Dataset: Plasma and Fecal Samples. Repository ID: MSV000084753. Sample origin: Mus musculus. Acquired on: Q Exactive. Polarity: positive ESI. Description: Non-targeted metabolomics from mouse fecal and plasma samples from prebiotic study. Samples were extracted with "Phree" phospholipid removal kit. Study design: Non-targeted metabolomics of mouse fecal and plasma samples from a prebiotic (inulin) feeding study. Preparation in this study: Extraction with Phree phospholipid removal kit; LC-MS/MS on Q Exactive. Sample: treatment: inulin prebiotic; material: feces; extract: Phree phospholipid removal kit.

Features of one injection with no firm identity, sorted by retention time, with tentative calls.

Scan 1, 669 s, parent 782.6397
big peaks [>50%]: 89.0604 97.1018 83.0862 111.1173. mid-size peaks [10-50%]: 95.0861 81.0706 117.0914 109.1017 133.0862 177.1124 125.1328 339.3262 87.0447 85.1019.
Small ions: 133.0862 C6H13O3+, 125.1328 C9H17+, 117.0914 C6H13O2+, 111.1173 C8H15+, 109.1017 C8H13+, 97.1018 C7H13+, 95.0861 C7H11+, 89.0604 C4H9O2+, 87.0447 C4H7O2+, 85.1019 C6H13+, 83.0862 C6H11+, 81.0706 C6H9+.

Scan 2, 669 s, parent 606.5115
big peaks [>50%]: 81.0706 [C6H9+] 571.4727 [C37H63O4+ (loss of H2O + NH3)] 95.0861 [C7H11+] 109.1016 [C8H13+]. mid-size peaks [10-50%]: 93.0705 [C7H9+] 121.1016 [C9H13+] 107.0860 [C8H11+] 119.0859 [C9H11+] 403.3573 [C27H47O2+] 389.3416 [C26H45O2+] 489.3943 [C31H53O4+ (loss of C6H15NO)] 97.1018 [C7H13+] 135.1170 [C10H15+] 133.1014 [C10H13+].
Likely formula C37H64O5 ([M+NH4]+, ion C37H68NO5+). Estimated probability 0.71.

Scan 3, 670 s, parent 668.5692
big peaks [>50%]: 89.0603. mid-size peaks [10-50%]: 85.1019 [C6H13+] 131.1069 [C7H15O2+] 313.3103 [C20H41O2+] 97.1018 [C7H13+]. small peaks [<10%]: 177.1124 83.0862 [C6H11+] 87.0447 [C4H7O2+] 117.0914 [C6H13O2+] 285.2789 [C18H37O2+] 111.1173 [C8H15+] 343.3208 [C21H43O3+] 99.1174 [C7H15+] 133.0862.
Tentative composition C36H78NO9+. Estimated probability 0.56.
Candidates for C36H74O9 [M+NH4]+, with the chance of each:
CCCCCCCCCCCCCCCCOCCOCCOCCOCCOCCOCCOCCOCCOCCCC: 0.11
not listed: 0.89

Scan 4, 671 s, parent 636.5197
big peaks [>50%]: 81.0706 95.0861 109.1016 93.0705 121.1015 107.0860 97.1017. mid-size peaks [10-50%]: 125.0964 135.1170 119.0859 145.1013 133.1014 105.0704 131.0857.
Candidate ion formulas, none certain: C38H70NO6+ (100% of fragment height). The first would be C38H66O6 as [M+NH4]+. If C38H70NO6+: fragment formulas: 145.1013 C11H13+, 135.1170 C10H15+, 133.1014 C10H13+, 131.0857 C10H11+, 125.0964 C8H13O+, 121.1015 C9H13+, 119.0859 C9H11+, 109.1016 C8H13+, 107.0860 C8H11+, 105.0704 C8H9+, 97.1017 C7H13+, 95.0861 C7H11+, 93.0705 C7H9+, 81.0706 C6H9+.

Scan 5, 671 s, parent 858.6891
big peaks [>50%]: 89.0604 85.1019 [C6H13+]. mid-size peaks [10-50%]: 117.0914 [C6H13O2+] 97.1018 [C7H13+] 133.0862 83.0862 [C6H11+] 87.0447 [C4H7O2+] 111.1173 [C8H15+] 177.1124 313.3099 [C20H41O2+]. small peaks [<10%]: 357.3367 [C22H45O3+] 99.1174 [C7H15+] 175.1332 [C9H19O3+] 131.1069 [C7H15O2+].
Likely formula C45H92O13 ([M+NH4]+, ion C45H96NO13+). Estimated probability 0.83.

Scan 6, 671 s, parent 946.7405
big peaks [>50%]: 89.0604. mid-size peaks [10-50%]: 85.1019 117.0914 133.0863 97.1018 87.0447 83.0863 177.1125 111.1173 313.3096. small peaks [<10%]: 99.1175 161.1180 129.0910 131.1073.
Small ions: 161.1180 C8H17O3+, 133.0863 C6H13O3+, 131.1073 C7H15O2+, 117.0914 C6H13O2+, 111.1173 C8H15+, 99.1175 C7H15+, 97.1018 C7H13+, 89.0604 C4H9O2+, 87.0447 C4H7O2+, 85.1019 C6H13+, 83.0863 C6H11+.

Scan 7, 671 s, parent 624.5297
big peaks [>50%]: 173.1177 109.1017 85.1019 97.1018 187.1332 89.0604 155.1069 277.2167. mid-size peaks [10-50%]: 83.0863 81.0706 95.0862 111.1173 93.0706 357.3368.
Small ions: 173.1177 C9H17O3+, 111.1173 C8H15+, 109.1017 C8H13+, 97.1018 C7H13+, 95.0862 C7H11+, 93.0706 C7H9+, 89.0604 C4H9O2+, 85.1019 C6H13+, 83.0863 C6H11+, 81.0706 C6H9+.

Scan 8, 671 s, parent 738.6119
big peaks [>50%]: 97.1018 [C7H13+] 89.0604 83.0862 [C6H11+] 95.0861 [C7H11+] 111.1173 [C8H15+]. mid-size peaks [10-50%]: 81.0706 [C6H9+] 109.1017 [C8H13+] 117.0914 [C6H13O2+] 133.0862 123.1172 [C9H15+] 125.1328 [C9H17+] 85.1019 [C6H13+] 383.3524 [C24H47O3+] 87.0447 [C4H7O2+].
Tentative composition C40H84NO10+. Another ion of the same compound would help confirm this. Estimated probability 0.72.
